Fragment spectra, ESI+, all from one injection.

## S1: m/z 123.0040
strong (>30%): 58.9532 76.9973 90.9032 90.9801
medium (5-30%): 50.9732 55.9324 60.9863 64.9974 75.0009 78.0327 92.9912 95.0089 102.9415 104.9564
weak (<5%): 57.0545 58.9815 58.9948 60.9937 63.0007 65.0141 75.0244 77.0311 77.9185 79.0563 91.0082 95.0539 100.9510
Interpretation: Reads as inorganic or metal-containing ion. A better scan would help confirm this. Observed at 5.5 min.

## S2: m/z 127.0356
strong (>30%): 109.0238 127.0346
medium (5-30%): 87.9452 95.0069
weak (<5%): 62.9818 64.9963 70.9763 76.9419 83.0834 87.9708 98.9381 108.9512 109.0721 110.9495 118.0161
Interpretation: Probably not a sample metabolite as such: magnesium adduct ion, MgC3H7N2O2+. A better scan would help confirm this. Observed at 5.7 min.

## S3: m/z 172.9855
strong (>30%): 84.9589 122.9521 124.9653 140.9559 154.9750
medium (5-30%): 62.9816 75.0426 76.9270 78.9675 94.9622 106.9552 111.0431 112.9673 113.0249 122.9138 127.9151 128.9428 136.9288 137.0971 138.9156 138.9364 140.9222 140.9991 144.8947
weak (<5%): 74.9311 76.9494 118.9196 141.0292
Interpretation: Reads as inorganic or metal-containing ion. Observed at 5.8 min.

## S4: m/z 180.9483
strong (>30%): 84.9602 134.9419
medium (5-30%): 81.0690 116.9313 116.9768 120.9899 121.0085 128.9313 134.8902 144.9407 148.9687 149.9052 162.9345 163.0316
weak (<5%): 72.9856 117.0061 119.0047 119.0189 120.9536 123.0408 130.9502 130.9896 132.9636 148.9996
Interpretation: Reads as inorganic or metal-containing ion. Observed at 5.5 min.

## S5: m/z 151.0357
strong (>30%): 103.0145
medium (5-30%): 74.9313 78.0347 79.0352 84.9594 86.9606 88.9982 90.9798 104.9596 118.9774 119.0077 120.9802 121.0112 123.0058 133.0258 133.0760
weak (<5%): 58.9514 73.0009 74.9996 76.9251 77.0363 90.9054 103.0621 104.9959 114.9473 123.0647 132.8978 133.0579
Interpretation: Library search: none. Candidate ion formulas, none certain: C3H7N2O5+ 0.40. Mass differences fit H2O to 133.0258. Observed at 5.3 min.

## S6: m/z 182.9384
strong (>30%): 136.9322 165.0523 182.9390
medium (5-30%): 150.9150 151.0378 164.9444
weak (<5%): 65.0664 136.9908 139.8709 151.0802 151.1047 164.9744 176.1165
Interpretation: Best ion formula, uncertain: C5H2ClNaO2P+. Observed at 5.4 min.

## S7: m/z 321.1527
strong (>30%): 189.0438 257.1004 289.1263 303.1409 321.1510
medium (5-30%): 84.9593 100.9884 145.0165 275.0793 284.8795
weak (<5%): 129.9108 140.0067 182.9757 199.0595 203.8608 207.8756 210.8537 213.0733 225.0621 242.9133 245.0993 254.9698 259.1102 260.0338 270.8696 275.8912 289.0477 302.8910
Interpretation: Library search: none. Formula: undetermined. Mass differences fit H2O to 303.1409, CH4O to 289.1263. Observed at 5.7 min.

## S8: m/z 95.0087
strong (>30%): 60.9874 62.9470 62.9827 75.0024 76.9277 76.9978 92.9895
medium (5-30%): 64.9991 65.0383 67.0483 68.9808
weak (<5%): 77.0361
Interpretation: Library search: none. Formula: undetermined. Mass differences fit H2O to 76.9978, HF to 75.0024, CH4O to 62.9827. Observed at 5.4 min.

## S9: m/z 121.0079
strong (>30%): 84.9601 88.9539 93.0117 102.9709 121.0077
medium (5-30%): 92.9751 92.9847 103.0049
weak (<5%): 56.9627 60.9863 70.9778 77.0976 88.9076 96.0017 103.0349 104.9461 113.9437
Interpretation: Reads as inorganic or metal-containing ion. Observed at 5.6 min.

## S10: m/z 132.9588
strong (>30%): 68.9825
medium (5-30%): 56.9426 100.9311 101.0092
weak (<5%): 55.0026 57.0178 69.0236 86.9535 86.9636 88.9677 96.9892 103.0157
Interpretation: Reads as inorganic or metal-containing ion. Observed at 5.4 min.

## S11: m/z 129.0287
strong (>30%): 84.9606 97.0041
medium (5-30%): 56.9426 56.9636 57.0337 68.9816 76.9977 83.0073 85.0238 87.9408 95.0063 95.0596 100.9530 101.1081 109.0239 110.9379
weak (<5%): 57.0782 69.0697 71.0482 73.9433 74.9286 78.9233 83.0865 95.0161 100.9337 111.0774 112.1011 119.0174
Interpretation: Reads as inorganic or metal-containing ion. A better scan would help confirm this. Observed at 5.4 min.

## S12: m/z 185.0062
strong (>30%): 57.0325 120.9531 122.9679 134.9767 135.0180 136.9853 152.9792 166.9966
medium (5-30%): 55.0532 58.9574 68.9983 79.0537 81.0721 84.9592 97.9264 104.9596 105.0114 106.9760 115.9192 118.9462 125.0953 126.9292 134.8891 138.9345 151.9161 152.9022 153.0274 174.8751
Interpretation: Reads as inorganic or metal-containing ion. A better scan would help confirm this. Observed at 5.7 min.

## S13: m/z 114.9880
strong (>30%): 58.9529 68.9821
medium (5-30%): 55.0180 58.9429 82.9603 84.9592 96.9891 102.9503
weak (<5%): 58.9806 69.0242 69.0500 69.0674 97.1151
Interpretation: Reads as inorganic or metal-containing ion. Observed at 5.5 min.

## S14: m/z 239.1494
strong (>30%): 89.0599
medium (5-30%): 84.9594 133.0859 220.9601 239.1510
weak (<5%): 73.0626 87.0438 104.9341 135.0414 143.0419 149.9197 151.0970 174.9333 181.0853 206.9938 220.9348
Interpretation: [M+H]+ of C10H22O6, probably pentaethylene glycol, OCCOCCOCCOCCOCCO. Observed at 5.6 min.
Peak formulas, by exact mass: 89.0599 C4H9O2+ loss of C6H14O4; 133.0859 C6H13O3+ loss of C4H10O3; 239.1510 C10H23O6+ precursor
Possible structures for C10H22O6 [M+H]+ (probability): pentaethylene glycol, OCCOCCOCCOCCOCCO, p=83%; none of these, p=17%

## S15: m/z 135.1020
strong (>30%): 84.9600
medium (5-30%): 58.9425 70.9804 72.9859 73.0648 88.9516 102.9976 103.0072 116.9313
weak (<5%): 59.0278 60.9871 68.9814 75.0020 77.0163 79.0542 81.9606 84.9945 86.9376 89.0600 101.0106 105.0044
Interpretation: Best ion formula, uncertain: C6H15O3+. Much of the strong signal is not assigned to this ion. Observed at 5.5 min.

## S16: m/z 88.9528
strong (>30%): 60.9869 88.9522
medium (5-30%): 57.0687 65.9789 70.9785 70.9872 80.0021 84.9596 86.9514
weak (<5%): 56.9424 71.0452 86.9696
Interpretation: Reads as inorganic or metal-containing ion. Observed at 5.4 min.

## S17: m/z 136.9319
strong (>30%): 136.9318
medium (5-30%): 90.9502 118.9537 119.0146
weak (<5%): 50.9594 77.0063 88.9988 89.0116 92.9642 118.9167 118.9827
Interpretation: Reads as inorganic or metal-containing ion. A better scan would help confirm this. Observed at 5.7 min.

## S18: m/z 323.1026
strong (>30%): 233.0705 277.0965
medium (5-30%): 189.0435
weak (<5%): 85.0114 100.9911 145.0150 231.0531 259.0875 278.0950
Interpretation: Reads as metal adduct ion. Observed at 5.6 min.

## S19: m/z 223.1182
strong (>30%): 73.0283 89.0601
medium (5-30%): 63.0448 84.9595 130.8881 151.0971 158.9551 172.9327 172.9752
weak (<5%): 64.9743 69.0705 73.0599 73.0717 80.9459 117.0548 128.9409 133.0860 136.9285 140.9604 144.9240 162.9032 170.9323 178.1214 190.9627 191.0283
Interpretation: C9H19O6+; most likely C9H18O6 as [M+H]+. No structure assigned. A better scan would help confirm this. Observed at 5.7 min.
Peak formulas, by exact mass: 63.0448 C2H7O2+ loss of C7H12O4; 73.0283 C3H5O2+ loss of C6H14O4; 89.0601 C4H9O2+ loss of C5H10O4; 133.0860 C6H13O3+ loss of C3H6O3; 151.0971 C6H15O4+ loss of C3H4O2

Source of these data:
Species: Mus musculus
Acquired on: 6545 Q-TOF LC/MS
Preparation in this study: BALF extracted with chloroform-methanol-water (1:3:1); LC-MS/MS on Agilent 6545 Q-TOF, Poroshell 120 SB-C18 column (2.1x100 mm, 2.7 um), positive mode.
This injection: latitude and longitude as deposited: 40.00 N, 83.02 W; treatment: LPS ARDS plus IL10 engineered EVs; health: ARDS model; extract: chloroform-methanol-water (1:3:1); material: bronchoalveolar lavage fluid
Data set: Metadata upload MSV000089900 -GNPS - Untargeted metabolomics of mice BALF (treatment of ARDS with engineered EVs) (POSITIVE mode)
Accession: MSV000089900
